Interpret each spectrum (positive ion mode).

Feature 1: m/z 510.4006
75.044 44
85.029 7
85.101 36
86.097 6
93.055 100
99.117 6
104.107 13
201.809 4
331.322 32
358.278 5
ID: Tentative formulas, best first: C26H56NO8+, score 0.81. If C26H56NO8+: fragments: 331.322 C20H43O3+, 99.117 C7H15+, 93.055 C3H9O3+, 85.101 C6H13+, 85.029 C4H5O2+, 75.044 C3H7O2+. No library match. Retention time: 5.8 min.

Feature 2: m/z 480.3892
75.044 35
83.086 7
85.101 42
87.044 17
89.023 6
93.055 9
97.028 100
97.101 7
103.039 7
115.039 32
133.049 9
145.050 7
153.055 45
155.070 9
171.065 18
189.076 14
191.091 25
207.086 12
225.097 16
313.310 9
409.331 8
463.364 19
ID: Tentatively sacrotride A, CCCCCCC(C)CCCCCCCCCOCC(O)COC1C(O)C(O)C(O)C1O or a related isomer (C25H50O7, [M+NH4]+). Retention time: 5.8 min.
Peaks: 463.364 = C25H51O7+; 409.331 = C25H45O4+; 313.310 = C20H41O2+; 225.097 = C8H17O7+; 207.086 = C8H15O6+; 191.091 = C8H15O5+; 189.076 = C8H13O5+; 171.065 = C8H11O4+; 155.070 = C8H11O3+; 153.055 = C8H9O3+; 145.050 = C6H9O4+; 133.049 = C5H9O4+; 115.039 = C5H7O3+; 103.039 = C4H7O3+; 97.101 = C7H13+; 97.028 = C5H5O2+; 93.055 = C3H9O3+; 89.023 = C3H5O3+; 87.044 = C4H7O2+; 85.101 = C6H13+; 83.086 = C6H11+; 75.044 = C3H7O2+
Candidates for C25H50O7 [M+NH4]+, with the chance of each: 0.39 sacrotride A, CCCCCCC(C)CCCCCCCCCOCC(O)COC1C(O)C(O)C(O)C1O; 0.09 CC(C)CCCCCCCCCCCCCCOCC(O)COC1C(O)C(O)C(O)C1O; 0.52 none of these

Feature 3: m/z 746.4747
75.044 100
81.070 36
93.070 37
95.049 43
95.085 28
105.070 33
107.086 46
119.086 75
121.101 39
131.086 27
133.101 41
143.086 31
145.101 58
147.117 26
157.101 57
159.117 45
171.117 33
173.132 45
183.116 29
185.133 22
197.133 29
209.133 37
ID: By mass alone: 173.132 C13H17+, 171.117 C13H15+, 159.117 C12H15+, 157.101 C12H13+, 147.117 C11H15+, 145.101 C11H13+, 143.086 C11H11+, 133.101 C10H13+, 131.086 C10H11+, 121.101 C9H13+, 119.086 C9H11+, 107.086 C8H11+, 105.070 C8H9+, 95.085 C7H11+, 95.049 C6H7O+, 93.070 C7H9+, 81.070 C6H9+, 75.044 C3H7O2+. Tentative formulas, best first: C42H69NO8P+, score 0.36. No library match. Retention time: 5.9 min.

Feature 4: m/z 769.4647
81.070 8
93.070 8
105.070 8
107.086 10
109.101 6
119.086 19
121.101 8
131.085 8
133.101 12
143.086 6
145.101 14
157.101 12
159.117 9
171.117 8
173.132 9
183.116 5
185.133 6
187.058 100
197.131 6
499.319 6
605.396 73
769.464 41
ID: Likely formula C46H66O8 ([M+Na]+, ion C46H66NaO8+). Class: Prenol lipids. Retention time: 5.9 min.
Peaks: 769.464 = C46H66NaO8+ precursor; 605.396 = C40H54NaO3+; 187.058 = C6H12NaO5+; 185.133 = C14H17+; 183.116 = C14H15+; 173.132 = C13H17+; 171.117 = C13H15+; 159.117 = C12H15+; 157.101 = C12H13+; 145.101 = C11H13+; 143.086 = C11H11+; 133.101 = C10H13+; 131.085 = C10H11+; 121.101 = C9H13+; 119.086 = C9H11+; 109.101 = C8H13+; 107.086 = C8H11+; 105.070 = C8H9+; 93.070 = C7H9+; 81.070 = C6H9+

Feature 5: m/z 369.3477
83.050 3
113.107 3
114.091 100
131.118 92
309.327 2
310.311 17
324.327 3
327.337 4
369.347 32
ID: Tentatively CCCCCCCCCCCCCCCC(=O)NCCCCNC(C)=O or a related isomer (C22H44N2O2, [M+H]+). The candidate was generated in silico. Retention time: 6.0 min.
Peaks: 369.347 = C22H45N2O2+ precursor; 327.337 = C20H43N2O+; 310.311 = C20H40NO+; 131.118 = C6H15N2O+; 114.091 = C6H12NO+
Candidates for C22H44N2O2 [M+H]+, with the chance of each: 0.79 CCCCCCCCCCCCCCCC(=O)NCCCCNC(C)=O (in silico); 0.21 none of these

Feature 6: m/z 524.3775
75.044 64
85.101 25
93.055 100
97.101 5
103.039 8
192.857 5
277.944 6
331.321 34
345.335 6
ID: Likely formula C26H50O9 ([M+NH4]+, ion C26H54NO9+). Retention time: 6.1 min.
Peaks: 345.335 = C21H45O3+; 331.321 = C20H43O3+; 103.039 = C4H7O3+; 97.101 = C7H13+; 93.055 = C3H9O3+; 85.101 = C6H13+; 75.044 = C3H7O2+
Candidates for C26H50O9 [M+NH4]+, with the chance of each: 0.07 CCCCCCCCCCCCCCCCCOCC(O)COC1OC(C(=O)O)C(O)C(O)C1O (in silico); 0.04 CC(C)CCCCCCCCCCCCCCOCC(O)COC1OC(C(=O)O)C(O)C(O)C1O (in silico); 0.89 none of these

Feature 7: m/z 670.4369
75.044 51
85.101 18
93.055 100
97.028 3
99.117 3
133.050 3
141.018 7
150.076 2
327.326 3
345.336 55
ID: Tentative formulas, best first: C32H64NO13+, score 0.75. Top candidate: [M+NH4]+ of C32H60O13. If C32H64NO13+: fragments: 345.336 C21H45O3+, 141.018 C6H5O4+, 93.055 C3H9O3+, 85.101 C6H13+, 75.044 C3H7O2+. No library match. Retention time: 6.1 min.

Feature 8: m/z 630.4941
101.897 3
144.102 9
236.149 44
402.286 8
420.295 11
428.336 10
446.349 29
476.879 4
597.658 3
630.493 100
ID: Tentative composition C35H68NO8+. Retention time: 6.1 min.
Peaks: 630.493 = C35H68NO8+ precursor; 446.349 = C24H48NO6+; 428.336 = C24H46NO5+; 420.295 = C21H42NO7+; 402.286 = C21H40NO6+; 236.149 = C10H22NO5+; 144.102 = C7H14NO2+

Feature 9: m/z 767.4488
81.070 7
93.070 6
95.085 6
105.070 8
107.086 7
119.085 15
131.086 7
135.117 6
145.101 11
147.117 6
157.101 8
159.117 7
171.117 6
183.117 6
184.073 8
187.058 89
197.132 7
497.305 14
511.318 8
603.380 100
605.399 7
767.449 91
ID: Likely formula C46H64O8 ([M+Na]+, ion C46H64NaO8+). Class: Prenol lipids. Retention time: 6.4 min.
Peaks: 767.449 = C46H64NaO8+ precursor; 605.399 = C42H53O3+; 603.380 = C40H52NaO3+; 511.318 = C33H44NaO3+; 497.305 = C34H41O3+; 197.132 = C15H17+; 187.058 = C6H12NaO5+; 183.117 = C14H15+; 171.117 = C13H15+; 159.117 = C12H15+; 157.101 = C12H13+; 147.117 = C11H15+; 145.101 = C11H13+; 135.117 = C10H15+; 131.086 = C10H11+; 119.085 = C9H11+; 107.086 = C8H11+; 105.070 = C8H9+; 95.085 = C7H11+; 93.070 = C7H9+; 81.070 = C6H9+

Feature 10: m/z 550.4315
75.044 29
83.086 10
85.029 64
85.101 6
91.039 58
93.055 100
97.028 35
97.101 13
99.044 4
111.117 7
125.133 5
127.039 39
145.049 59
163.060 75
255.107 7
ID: Likely formula C29H56O8 ([M+NH4]+, ion C29H60NO8+). Retention time: 6.4 min.
Peaks: 255.107 = C9H19O8+; 163.060 = C6H11O5+; 145.049 = C6H9O4+; 127.039 = C6H7O3+; 125.133 = C9H17+; 111.117 = C8H15+; 99.044 = C5H7O2+; 97.101 = C7H13+; 97.028 = C5H5O2+; 93.055 = C3H9O3+; 91.039 = C3H7O3+; 85.101 = C6H13+; 85.029 = C4H5O2+; 83.086 = C6H11+; 75.044 = C3H7O2+
Candidates for C29H56O8 [M+NH4]+, with the chance of each: 0.16 CC(=CCOCC(O)COC1OC(CO)C(O)C(O)C1O)CCCC(C)CCCC(C)CCCC(C)C (in silico); 0.04 CC(=CCOCC(CO)OC1OC(CO)C(O)C(O)C1O)CCCC(C)CCCC(C)CCCC(C)C (in silico); 0.80 none of these

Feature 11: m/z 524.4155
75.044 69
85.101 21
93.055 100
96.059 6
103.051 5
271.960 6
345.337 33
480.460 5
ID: Tentative formulas, best first: C27H58NO8+, score 0.77. If C27H58NO8+: main product ions: 345.337 C21H45O3+, 93.055 C3H9O3+, 85.101 C6H13+, 75.044 C3H7O2+. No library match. Retention time: 6.5 min.

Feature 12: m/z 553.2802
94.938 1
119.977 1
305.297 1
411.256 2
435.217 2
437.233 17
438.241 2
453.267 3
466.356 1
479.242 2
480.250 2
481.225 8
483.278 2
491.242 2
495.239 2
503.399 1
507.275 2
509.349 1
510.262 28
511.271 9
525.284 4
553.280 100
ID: Tentative composition C33H37N4O4+. Retention time: 6.5 min.
Peaks: 553.280 = C33H37N4O4+ precursor; 525.284 = C32H37N4O3+; 507.275 = C32H35N4O2+; 495.239 = C30H31N4O3+; 479.242 = C30H31N4O2+; 453.267 = C31H35NO2+•; 437.233 = C28H29N4O+; 435.217 = C28H27N4O+
Candidates for C33H36N4O4 [M+H]+, with the chance of each: 0.34 CCC1c2cc3[nH]c4c(c5nc(cc6[nH]c(cc(n2)C1C)c(C(C)=O)c6C)C(C)C5CCC(=O)O)CC(=O)c4c3C; 0.10 CCc1c(C)c2[nH]c1=Cc1[nH]c3c(c1C)C(=O)C(C)C3=C1NC(=Cc3[nH]c(c(C=O)c3C)C=2)C(C)C1CCC(=O)O; 0.56 none of these

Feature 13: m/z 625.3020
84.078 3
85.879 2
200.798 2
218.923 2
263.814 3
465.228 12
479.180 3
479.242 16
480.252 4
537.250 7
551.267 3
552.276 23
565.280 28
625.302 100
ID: Likely formula C36H40N4O6 ([M+H]+, ion C36H41N4O6+). Retention time: 6.6 min.
Peaks: 625.302 = C36H41N4O6+ precursor; 565.280 = C34H37N4O4+; 552.276 = C35H38NO5+; 537.250 = C32H33N4O4+; 480.252 = C32H34NO3+; 479.242 = C29H35O6+
Candidates for C36H40N4O6 [M+H]+, with the chance of each: 0.10 COC(=O)CCC1=C(C)c2cc3[nH]c(cc3C)cc3[nH]c(cc4nc(cc1n2)C(CCC(=O)OC)=C4C)c(CCC(=O)OC)c3C; 0.03 COC(=O)CCC1=C(C)c2cc3[nH]c(cc4[nH]c(cc5nc(cc1n2)C(CCC(=O)OC)=C5C)c(=C(C)O)c4C)c(=C(C)O)c3C; 0.87 none of these

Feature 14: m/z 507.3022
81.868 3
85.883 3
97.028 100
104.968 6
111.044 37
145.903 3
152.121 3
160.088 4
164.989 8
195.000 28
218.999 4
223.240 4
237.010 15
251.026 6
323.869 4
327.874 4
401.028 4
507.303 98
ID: By mass alone: 111.044 C6H7O2+, 97.028 C5H5O2+. Tentative formulas, best first: C32H44O3P+, score 0.37. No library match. Retention time: 6.6 min.

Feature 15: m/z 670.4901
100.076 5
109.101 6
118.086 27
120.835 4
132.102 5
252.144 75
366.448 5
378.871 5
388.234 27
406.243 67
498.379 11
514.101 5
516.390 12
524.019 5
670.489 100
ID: By mass alone: 132.102 C6H14NO2+, 118.086 C5H12NO2+, 109.101 C8H13+, 100.076 C5H10NO+. Tentative formulas, best first: C37H68NO9+, score 0.41. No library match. Retention time: 6.7 min.

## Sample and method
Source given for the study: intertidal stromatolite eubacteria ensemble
MS platform: Q Exactive
Preparation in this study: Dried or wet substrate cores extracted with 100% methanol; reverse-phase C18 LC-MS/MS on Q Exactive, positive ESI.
Time: day 2
Core depth: top
Extract: methanol (100%)
Method: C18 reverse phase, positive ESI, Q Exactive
Setting: Middle of pool
Material: stromatolite substrate core
Project: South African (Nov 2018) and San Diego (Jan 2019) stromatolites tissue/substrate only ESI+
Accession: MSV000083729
